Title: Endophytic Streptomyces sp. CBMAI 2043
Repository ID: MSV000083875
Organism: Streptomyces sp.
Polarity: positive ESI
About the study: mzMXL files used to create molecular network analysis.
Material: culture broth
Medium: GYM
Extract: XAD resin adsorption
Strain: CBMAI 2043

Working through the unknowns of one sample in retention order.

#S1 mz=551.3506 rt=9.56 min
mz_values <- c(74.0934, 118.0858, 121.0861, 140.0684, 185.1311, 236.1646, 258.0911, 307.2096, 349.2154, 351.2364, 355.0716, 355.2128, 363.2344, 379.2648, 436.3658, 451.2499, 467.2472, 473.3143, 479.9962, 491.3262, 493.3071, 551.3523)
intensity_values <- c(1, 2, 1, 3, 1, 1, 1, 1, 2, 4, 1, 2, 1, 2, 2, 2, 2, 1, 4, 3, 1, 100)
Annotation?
Ion C25H48N6NaO6+, likely [M+Na]+ of C25H48N6O6; structure open. This ion alone may not settle the call.
Peaks: m/z 551.3523 precursor; m/z 436.3658 C24H46N5O2+; m/z 379.2648 C15H35N6O5+; m/z 355.2128 C19H31O6+; m/z 258.0911 C18H12NO+; m/z 236.1646 C14H22NO2+; m/z 140.0684 C5H11NNaO2+; m/z 121.0861 C5H13O3+; m/z 118.0858 C5H12NO2+

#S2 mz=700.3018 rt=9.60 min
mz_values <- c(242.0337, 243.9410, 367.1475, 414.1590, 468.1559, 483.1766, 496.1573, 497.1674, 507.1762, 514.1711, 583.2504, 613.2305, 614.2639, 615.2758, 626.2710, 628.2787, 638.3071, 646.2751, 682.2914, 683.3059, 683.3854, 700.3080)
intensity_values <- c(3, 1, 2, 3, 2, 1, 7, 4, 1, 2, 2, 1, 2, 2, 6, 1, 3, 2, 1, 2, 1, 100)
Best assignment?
Precursor loses 3 H2O to 646.2751. Ranked ion formulas (unconfirmed): C35H46N3O12+ 0.25. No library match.

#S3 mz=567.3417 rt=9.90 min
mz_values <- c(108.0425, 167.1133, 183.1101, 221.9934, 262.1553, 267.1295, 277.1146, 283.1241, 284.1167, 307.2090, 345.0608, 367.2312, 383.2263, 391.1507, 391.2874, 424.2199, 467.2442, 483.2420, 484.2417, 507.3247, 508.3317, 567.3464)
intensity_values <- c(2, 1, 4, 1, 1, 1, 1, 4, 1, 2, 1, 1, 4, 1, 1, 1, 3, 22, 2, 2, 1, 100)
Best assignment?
Ion formula C25H48N6NaO7+; adduct and structure open.

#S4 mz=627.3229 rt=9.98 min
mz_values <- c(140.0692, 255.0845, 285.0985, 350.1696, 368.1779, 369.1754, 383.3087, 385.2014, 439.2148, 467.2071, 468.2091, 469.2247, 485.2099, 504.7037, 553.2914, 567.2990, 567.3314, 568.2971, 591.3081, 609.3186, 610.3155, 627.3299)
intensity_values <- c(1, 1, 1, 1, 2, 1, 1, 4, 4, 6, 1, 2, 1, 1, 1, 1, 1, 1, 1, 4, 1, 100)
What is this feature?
Precursor loses H2O to 609.3186, 2 H2O to 591.3081. No formula scored well. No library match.

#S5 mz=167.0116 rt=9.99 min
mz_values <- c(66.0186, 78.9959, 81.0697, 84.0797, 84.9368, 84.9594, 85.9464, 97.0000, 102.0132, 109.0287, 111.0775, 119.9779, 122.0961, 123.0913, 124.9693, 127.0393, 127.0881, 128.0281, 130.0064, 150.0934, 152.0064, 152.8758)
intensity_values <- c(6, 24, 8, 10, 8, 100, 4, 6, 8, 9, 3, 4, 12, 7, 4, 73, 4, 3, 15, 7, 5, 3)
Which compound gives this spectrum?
Likely inorganic or metal-containing ion. A better scan would help confirm this.

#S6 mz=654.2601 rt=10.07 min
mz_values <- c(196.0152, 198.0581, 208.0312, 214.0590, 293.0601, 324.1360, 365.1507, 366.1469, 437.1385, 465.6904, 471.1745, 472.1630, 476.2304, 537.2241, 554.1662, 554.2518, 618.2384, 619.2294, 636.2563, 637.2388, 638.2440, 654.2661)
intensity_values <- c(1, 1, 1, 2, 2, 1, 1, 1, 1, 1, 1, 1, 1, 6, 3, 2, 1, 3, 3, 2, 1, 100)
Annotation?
Precursor loses NH3 to 637.2388, H2O to 636.2563, H2O + NH3 to 619.2294. Ranked ion formulas (unconfirmed): C33H40N3O11+ 0.34. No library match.

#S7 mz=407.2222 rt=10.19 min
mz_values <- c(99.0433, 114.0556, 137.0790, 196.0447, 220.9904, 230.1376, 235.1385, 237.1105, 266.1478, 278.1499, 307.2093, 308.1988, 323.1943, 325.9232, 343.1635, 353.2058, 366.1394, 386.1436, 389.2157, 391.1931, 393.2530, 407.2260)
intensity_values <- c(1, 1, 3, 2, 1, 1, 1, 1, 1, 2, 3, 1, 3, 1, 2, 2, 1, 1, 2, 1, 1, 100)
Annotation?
Precursor loses H2O to 389.2157. Small ions: 114.0556 C5H8NO2+. No formula scored well. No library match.

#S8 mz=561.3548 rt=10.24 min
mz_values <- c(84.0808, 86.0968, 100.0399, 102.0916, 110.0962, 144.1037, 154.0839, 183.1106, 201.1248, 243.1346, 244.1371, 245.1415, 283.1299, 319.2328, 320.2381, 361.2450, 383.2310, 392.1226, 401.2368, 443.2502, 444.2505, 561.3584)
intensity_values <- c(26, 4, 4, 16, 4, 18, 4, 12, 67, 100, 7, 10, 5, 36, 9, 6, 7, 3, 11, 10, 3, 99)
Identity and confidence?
Likely deferoxamine, CC(=O)N(O)CCCCCNC(=O)CCC(=O)N(O)CCCCCNC(=O)CCC(=O)N(O)CCCCCN (C25H48N6O8, [M+H]+).
Structure candidates for C25H48N6O8 [M+H]+, most likely first: 0.82 deferoxamine, CC(=O)N(O)CCCCCNC(=O)CCC(=O)N(O)CCCCCNC(=O)CCC(=O)N(O)CCCCCN; 0.18 other
Peaks: m/z 561.3584 precursor; m/z 443.2502 C20H35N4O7+; m/z 401.2368 C13H33N6O8+; m/z 361.2450 C16H33N4O5+; m/z 319.2328 C14H31N4O4+; m/z 245.1415 C15H19NO2+•; m/z 183.1106 C7H13N5O+•; m/z 110.0962 C7H12N+; m/z 102.0916 C5H12NO+; m/z 100.0399 C4H6NO2+; m/z 86.0968 C5H12N+; m/z 84.0808 C5H10N+

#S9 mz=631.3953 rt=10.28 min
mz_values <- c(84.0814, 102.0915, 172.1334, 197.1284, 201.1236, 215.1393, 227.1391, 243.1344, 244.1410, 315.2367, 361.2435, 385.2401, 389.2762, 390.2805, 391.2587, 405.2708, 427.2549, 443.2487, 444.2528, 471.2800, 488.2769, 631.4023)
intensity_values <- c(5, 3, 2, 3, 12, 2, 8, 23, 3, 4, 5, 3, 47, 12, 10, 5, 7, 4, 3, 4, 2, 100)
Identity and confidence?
[M+H]+ of C29H54N6O9; a weak lead is CCCC(=O)NCCCCCN(O)C(=O)CCC(=O)NCCCCCN(O)C(=O)CCC(=O)NCCCCCN(O)C(C)=O or something close to it.
Structure candidates for C29H54N6O9 [M+H]+, most likely first: 0.26 CC(=O)N(O)CCCCCNC(=O)CCC(=O)N(O)CCCCCNC(=O)CCC(=O)N(O)CCCCCNC(=O)C(C)C; 0.17 CCCC(=O)NCCCCCN(O)C(=O)CCC(=O)NCCCCCN(O)C(=O)CCC(=O)NCCCCCN(O)C(C)=O; 0.05 CCCC(=O)N(O)CCCCCNC(=O)CCC(=O)N(O)CCCCCNC(=O)CCC(=O)N(O)CCCCCNC(C)=O (in silico); 0.52 other
Peaks: m/z 631.4023 precursor; m/z 488.2769 C26H38N3O6+; m/z 443.2487 C20H35N4O7+; m/z 427.2549 C20H35N4O6+; m/z 405.2708 C18H37N4O6+; m/z 391.2587 C22H35N2O4+; m/z 389.2762 C18H37N4O5+; m/z 385.2401 C13H33N6O7+; m/z 361.2435 C16H33N4O5+; m/z 244.1410 C9H18N5O3+; m/z 227.1391 C11H19N2O3+; m/z 215.1393 C10H19N2O3+; m/z 201.1236 C9H17N2O3+; m/z 197.1284 C10H17N2O2+; m/z 172.1334 C9H18NO2+; m/z 102.0915 C5H12NO+; m/z 84.0814 C5H10N+

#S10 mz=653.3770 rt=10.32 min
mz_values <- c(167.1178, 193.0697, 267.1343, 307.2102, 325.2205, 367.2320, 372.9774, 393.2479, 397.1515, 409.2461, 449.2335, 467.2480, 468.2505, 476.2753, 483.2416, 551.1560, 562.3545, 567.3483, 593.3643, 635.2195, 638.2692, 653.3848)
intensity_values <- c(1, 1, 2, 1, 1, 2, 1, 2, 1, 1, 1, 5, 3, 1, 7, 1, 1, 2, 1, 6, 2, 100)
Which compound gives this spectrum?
Ion C29H54N6NaO9+, likely [M+Na]+ of C29H54N6O9; structure open. This ion alone may not settle the call.
Peaks: m/z 653.3848 precursor; m/z 593.3643 C27H50N6NaO7+ (loss of C2H4O2); m/z 483.2416 C20H36N4NaO8+; m/z 468.2505 C26H34N3O5+; m/z 397.1515 C19H25O9+; m/z 193.0697 C6H10N4NaO2+; m/z 167.1178 C9H15N2O+

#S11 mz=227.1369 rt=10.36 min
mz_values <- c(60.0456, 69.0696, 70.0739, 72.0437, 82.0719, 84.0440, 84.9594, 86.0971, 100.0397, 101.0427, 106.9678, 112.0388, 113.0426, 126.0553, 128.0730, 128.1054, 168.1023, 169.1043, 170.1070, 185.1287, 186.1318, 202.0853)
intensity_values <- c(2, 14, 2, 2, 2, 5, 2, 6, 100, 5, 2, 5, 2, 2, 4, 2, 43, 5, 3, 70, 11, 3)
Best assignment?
Ion C11H19N2O3+, likely [M+H]+ of C11H18N2O3; structure open.
Peaks: m/z 185.1287 C9H17N2O2+ (loss of C2H2O); m/z 168.1023 C9H14NO2+ (loss of C2H5NO); m/z 112.0388 C5H6NO2+; m/z 100.0397 C4H6NO2+; m/z 86.0971 C5H12N+; m/z 84.0440 C4H6NO+; m/z 69.0696 C5H9+

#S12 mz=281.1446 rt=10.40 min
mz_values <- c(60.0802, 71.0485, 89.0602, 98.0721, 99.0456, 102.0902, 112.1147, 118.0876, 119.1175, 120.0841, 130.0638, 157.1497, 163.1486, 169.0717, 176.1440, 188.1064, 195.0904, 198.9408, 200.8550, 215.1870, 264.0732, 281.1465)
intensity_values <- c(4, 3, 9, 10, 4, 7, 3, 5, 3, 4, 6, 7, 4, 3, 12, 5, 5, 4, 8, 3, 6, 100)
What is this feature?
Small ions: 119.1175 C5H15N2O+, 60.0802 C3H10N+. No formula scored well. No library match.

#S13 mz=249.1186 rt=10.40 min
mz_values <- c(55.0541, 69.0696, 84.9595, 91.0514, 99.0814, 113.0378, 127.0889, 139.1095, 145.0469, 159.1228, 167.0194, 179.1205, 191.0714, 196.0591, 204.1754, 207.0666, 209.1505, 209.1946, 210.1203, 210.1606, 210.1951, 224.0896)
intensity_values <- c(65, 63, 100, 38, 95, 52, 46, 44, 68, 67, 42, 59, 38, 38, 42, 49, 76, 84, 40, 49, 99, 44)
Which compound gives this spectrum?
No formula scored well. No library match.

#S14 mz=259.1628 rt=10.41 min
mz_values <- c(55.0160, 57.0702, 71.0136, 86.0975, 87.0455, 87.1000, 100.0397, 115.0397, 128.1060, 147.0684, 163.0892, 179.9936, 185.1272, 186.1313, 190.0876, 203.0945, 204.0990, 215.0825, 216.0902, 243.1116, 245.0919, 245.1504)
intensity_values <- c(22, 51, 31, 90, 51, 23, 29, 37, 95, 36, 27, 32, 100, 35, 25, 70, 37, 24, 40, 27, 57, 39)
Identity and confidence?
Best ion formula, uncertain: C12H23N2O4+.

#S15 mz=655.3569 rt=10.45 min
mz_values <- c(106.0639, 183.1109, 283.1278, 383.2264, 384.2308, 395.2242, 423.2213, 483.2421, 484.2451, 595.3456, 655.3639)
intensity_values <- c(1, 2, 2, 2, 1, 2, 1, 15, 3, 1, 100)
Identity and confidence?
Ion C28H52N6NaO10+, likely [M+Na]+ of C28H52N6O10; structure open. This ion alone may not settle the call.
Peaks: m/z 655.3639 precursor; m/z 183.1109 C7H16N2NaO2+
